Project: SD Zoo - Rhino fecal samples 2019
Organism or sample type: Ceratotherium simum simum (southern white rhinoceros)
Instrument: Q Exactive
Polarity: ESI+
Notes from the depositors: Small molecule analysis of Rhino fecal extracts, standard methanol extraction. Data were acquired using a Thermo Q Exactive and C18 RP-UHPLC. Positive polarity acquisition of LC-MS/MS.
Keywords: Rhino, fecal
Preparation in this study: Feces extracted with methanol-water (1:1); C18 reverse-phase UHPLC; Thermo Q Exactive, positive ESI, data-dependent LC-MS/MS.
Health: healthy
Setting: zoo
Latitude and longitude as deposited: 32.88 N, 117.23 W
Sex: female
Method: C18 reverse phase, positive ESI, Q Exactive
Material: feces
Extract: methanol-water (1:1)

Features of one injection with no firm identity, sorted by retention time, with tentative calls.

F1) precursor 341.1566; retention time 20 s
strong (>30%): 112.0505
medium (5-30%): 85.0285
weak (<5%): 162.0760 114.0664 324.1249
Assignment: Low-mass fragments fit 112.0505 C4H6N3O+, 85.0285 C4H5O2+. Ranked ion formulas (unconfirmed): C13H21N6O5+ (score 0.24, explains 70%). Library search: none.

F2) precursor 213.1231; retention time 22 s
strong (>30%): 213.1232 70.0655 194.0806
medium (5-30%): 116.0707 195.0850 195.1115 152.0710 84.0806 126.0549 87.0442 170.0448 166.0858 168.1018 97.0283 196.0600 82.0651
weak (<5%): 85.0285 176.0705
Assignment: [M+H]+ of C10H16N2O3; a weak lead is Pro-Pro, O=C(O)C1CCCN1C(=O)C1CCCN1 or something close to it. Class: Carboxylic acids and derivatives. Confidence 0.68.
Fragment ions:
- 213.1232 = precursor
- 168.1018 = C9H14NO2+
- 166.0858 = C9H12NO2+
- 152.0710 = C8H10NO2+
- 126.0549 = C6H8NO2+
- 116.0707 = C5H10NO2+
- 97.0283 = C5H5O2+
- 87.0442 = C4H7O2+
- 85.0285 = C4H5O2+
- 84.0806 = C5H10N+
- 82.0651 = C5H8N+
- 70.0655 = C4H8N+
Chance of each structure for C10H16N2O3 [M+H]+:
- Pro-Pro, O=C(O)C1CCCN1C(=O)C1CCCN1, p=68%
- something else, p=32%

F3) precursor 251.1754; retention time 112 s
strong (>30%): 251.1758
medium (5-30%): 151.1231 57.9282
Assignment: Best ion formula, uncertain: C14H23N2O2+. This scan alone may not settle the call. Confidence 0.87.
Fragment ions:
- 251.1758 = precursor
- 151.1231 = C9H15N2+

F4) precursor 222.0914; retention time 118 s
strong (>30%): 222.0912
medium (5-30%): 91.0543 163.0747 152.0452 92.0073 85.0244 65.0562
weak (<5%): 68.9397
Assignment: Best ion formula, uncertain: C15H12NO+.

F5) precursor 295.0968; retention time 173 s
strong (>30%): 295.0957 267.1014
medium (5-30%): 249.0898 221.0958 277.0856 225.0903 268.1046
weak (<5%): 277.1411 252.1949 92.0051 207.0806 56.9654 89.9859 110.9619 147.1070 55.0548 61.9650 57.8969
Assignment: Best ion formula, uncertain: C18H15O4+. This ion alone may not settle the call. Confidence 0.81.
Fragment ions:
- 295.0957 = precursor
- 277.0856 = C18H13O3+
- 267.1014 = C17H15O3+
- 225.0903 = C15H13O2+
- 221.0958 = C16H13O+
- 207.0806 = C15H11O+

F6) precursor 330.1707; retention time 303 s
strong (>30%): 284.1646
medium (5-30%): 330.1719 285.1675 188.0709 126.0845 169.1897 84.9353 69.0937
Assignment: Mass differences fit CH2O2 to 284.1646. Ranked ion formulas (unconfirmed): C19H24NO4+ (score 0.65, explains 49%). The first would be C19H23NO4 as [M+H]+. If C19H24NO4+: fragments: 284.1646 C18H22NO2+, 188.0709 C11H10NO2+. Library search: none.

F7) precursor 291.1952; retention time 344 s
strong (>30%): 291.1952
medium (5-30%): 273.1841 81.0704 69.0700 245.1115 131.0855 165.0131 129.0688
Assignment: Composition C18H27O3+; not identified further.
